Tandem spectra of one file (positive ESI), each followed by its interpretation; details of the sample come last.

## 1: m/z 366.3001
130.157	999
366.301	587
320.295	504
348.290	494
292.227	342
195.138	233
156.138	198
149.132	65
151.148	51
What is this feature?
C22H40NO3+; most likely C22H39NO3 as [M+H]+. No structure assigned. Confidence 0.91. RT = 1184 s.
Peak formulas, by exact mass: 366.301 C22H40NO3+ precursor | 348.290 C22H38NO2+ (H2O lost) | 320.295 C21H38NO+ (CH2O2 lost) | 292.227 C18H30NO2+ (C4H10O lost) | 195.138 C12H19O2+ | 156.138 C9H18NO+ | 151.148 C11H19+ | 149.132 C11H17+

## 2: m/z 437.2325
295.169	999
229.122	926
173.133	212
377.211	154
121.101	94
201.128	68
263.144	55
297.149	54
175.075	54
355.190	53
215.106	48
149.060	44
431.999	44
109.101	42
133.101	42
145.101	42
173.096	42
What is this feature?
Best ion formula, uncertain: C27H33O5+. Confidence 0.58. RT = 1277 s.
Peak formulas, by exact mass: 377.211 C25H29O3+ (C2H4O2 lost) | 355.190 C22H27O4+ (C5H6O lost) | 295.169 C20H23O2+ | 229.122 C15H17O2+ | 215.106 C14H15O2+ | 201.128 C14H17O+ | 175.075 C11H11O2+ | 173.133 C13H17+ | 173.096 C12H13O+ | 149.060 C9H9O2+ | 145.101 C11H13+ | 133.101 C10H13+ | 121.101 C9H13+ | 109.101 C8H13+

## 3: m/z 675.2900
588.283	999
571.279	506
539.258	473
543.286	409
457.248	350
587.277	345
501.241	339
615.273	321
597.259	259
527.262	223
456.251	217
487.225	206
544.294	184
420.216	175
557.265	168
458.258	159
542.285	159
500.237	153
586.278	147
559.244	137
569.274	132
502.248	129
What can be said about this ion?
Unknown. RT = 1082 s

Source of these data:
Source given for the study: environmental samples
Acquired on: Q Exactive
Preparation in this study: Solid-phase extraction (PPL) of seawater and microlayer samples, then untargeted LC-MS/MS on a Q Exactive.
Material: dissolved organic matter
Setting: seaspray mesocosm
Extract: solid-phase extraction (PPL)
Project: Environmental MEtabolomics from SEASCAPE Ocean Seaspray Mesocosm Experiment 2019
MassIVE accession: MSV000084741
